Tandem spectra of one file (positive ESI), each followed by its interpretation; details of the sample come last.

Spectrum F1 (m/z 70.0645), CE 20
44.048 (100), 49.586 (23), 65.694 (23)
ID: Tentative composition C4H8N+. May be an in-source fragment. Confidence 0.69. Observed at 222 s.
Peak formulas, by exact mass: m/z 44.048 C2H6N+ (loss of C2H2)

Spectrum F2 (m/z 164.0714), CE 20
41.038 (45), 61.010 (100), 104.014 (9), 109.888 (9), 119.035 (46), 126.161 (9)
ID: Composition C6H14NO2S+; not identified further. This scan alone may not settle the call. Confidence 0.97. Observed at 223 s.
Peak formulas, by exact mass: m/z 104.014 C3H6NOS+ (loss of C3H8O); m/z 61.010 C2H5S+ (loss of C4H9NO2); m/z 41.038 C3H5+ (loss of C3H9NO2S)

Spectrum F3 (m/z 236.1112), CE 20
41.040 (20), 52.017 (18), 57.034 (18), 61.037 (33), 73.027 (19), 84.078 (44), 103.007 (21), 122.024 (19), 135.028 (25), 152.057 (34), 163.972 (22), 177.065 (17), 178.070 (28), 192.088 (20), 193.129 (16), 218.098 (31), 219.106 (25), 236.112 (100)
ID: Small ions: 73.027 C3H5O2+, 57.034 C3H5O+, 52.017 C3H2N+, 41.040 C3H5+. Observed at 223 s.

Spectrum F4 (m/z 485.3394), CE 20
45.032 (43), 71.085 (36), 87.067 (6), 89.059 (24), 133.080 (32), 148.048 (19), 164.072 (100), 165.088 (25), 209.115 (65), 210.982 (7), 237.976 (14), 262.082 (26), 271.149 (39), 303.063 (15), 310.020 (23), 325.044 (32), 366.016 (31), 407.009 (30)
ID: Small ions: 89.059 C4H9O2+, 71.085 C5H11+, 45.032 C2H5O+. Observed at 224 s.

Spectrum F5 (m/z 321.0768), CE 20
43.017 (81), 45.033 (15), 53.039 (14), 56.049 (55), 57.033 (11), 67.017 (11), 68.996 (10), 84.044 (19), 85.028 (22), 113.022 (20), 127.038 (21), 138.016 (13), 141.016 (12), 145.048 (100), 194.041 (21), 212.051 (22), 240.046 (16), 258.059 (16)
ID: Tentative composition C12H17O10+. This scan alone may not settle the call. Confidence 0.87. Observed at 225 s.
Peak formulas, by exact mass: m/z 145.048 C6H9O4+ (loss of C6H8O6); m/z 141.016 C6H5O4+ (loss of C6H12O6); m/z 127.038 C6H7O3+ (loss of C6H10O7); m/z 113.022 C5H5O3+; m/z 85.028 C4H5O2+; m/z 68.996 C3HO2+; m/z 67.017 C4H3O+; m/z 57.033 C3H5O+; m/z 53.039 C4H5+; m/z 45.033 C2H5O+; m/z 43.017 C2H3O+

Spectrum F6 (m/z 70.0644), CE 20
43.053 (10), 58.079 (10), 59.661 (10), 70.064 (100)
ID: Tentative composition C4H8N+. May be an in-source fragment. Observed at 225 s.

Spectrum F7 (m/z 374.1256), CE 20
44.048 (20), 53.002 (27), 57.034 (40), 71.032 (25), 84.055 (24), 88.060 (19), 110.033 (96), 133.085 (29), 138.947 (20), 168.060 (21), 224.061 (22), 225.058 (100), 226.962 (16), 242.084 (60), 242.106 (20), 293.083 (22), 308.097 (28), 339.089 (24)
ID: Formula candidates: C17H20N5O3S+ (score 0.13, explains 88%). Mass differences fit H2O + NH3 to 339.089, C5H8O4 to 242.084. Small ions: 110.033 C4H4N3O+, 57.034 C3H5O+, 44.048 C2H6N+. Observed at 226 s.

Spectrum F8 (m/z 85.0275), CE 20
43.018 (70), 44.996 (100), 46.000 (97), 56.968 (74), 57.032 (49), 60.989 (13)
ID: Composition C4H5O2+; not identified further. This scan alone may not settle the call. Confidence 0.95. Observed at 227 s.
Peak formulas, by exact mass: m/z 57.032 C3H5O+ (loss of CO); m/z 44.996 CHO2+ (loss of C3H4); m/z 43.018 C2H3O+ (loss of C2H2O)

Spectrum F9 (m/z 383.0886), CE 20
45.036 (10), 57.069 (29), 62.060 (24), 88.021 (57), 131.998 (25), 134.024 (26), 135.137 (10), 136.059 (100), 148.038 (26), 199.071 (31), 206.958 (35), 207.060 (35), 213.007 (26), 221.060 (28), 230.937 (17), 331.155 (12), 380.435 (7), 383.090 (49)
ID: Tentative composition C15H20NaO10+. Another ion of the same compound would help confirm this. Some main peaks are unassigned, so the spectrum may be mixed. Observed at 227 s.

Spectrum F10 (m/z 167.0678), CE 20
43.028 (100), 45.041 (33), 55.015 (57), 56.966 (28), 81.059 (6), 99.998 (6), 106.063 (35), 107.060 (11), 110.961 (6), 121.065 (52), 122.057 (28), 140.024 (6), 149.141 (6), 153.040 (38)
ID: Tentative composition C9H11O3+. This scan alone may not settle the call. Some main peaks are unassigned, so the spectrum may be mixed. Observed at 227 s.

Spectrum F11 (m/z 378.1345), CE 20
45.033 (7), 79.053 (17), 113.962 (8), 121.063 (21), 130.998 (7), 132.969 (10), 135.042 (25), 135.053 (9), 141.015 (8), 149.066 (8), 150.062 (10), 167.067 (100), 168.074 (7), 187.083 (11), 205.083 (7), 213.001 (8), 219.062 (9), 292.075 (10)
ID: Tentative composition C15H24NO10+. This scan alone may not settle the call. Some main peaks are unassigned, so the spectrum may be mixed. Observed at 227 s.

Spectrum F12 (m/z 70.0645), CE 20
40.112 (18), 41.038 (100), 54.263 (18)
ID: Tentative composition C4H8N+. May be an in-source fragment. Confidence 0.62. Observed at 227 s.
Peak formulas, by exact mass: m/z 41.038 C3H5+ (loss of CH3N)

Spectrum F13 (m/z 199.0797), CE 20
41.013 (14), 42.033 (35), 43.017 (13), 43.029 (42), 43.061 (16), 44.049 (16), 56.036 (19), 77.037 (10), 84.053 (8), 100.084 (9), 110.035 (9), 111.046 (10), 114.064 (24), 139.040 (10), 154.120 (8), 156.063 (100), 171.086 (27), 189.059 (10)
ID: Ion C7H11N4O3+, likely [M+H]+ of C7H10N4O3; structure open. This scan alone may not settle the call. Confidence 0.90. Observed at 228 s.
Peak formulas, by exact mass: m/z 171.086 C6H11N4O2+ (loss of CO); m/z 114.064 C4H8N3O+ (loss of C3H3NO2); m/z 110.035 C4H4N3O+ (loss of C3H7NO2); m/z 44.049 C2H6N+ (loss of C5H5N3O3); m/z 43.017 C2H3O+ (loss of C5H8N4O2); m/z 42.033 C2H4N+ (loss of C5H7N3O3)
Structure candidates for C7H10N4O3 [M+H]+, most likely first: N-(2-amino-4,6-dimethoxypyrimidin-5-yl)formamide, COc1nc(N)nc(OC)c1NC=O 9%; 6-Amino-5-(N-methylformylamino)-1-methyluracil, CN(C=O)c1c(N)n(C)c(=O)[nH]c1=O 3%; not listed 88%

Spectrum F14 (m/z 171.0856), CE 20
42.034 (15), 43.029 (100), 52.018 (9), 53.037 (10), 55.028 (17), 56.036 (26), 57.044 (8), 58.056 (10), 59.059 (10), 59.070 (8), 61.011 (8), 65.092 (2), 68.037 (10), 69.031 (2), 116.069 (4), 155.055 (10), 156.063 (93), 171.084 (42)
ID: Tentative composition C6H11N4O2+. Confidence 0.79. Observed at 230 s.
Peak formulas, by exact mass: m/z 155.055 C5H7N4O2+ (loss of CH4); m/z 116.069 C5H10NO2+ (loss of CHN3); m/z 59.059 C2H7N2+ (loss of C4H4N2O2); m/z 57.044 C2H5N2+ (loss of C4H6N2O2); m/z 55.028 C2H3N2+ (loss of C4H8N2O2); m/z 53.037 C4H5+ (loss of C2H6N4O2); m/z 52.018 C3H2N+ (loss of C3H9N3O2); m/z 42.034 C2H4N+ (loss of C4H7N3O2)

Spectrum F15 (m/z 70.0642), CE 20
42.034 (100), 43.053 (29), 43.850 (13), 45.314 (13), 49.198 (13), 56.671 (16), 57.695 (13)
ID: Tentative composition C4H8N+. May be an in-source fragment. Confidence 0.61. Observed at 230 s.
Peak formulas, by exact mass: m/z 43.053 C3H7+ (loss of HCN); m/z 42.034 C2H4N+ (loss of C2H4)

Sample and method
Organism or sample type: Homo sapiens
Acquired on: Bruker TIMS tof MS
Sample metadata: material: urine; extract: FASP filtrate; chromatography: Reversed phase; Bruker Intensity Solo 1.8 C18-2 (2.1 × 100 mm 1.8 μm 90 Å); sample source: Urine; factor: Metabolite peak Area
Project: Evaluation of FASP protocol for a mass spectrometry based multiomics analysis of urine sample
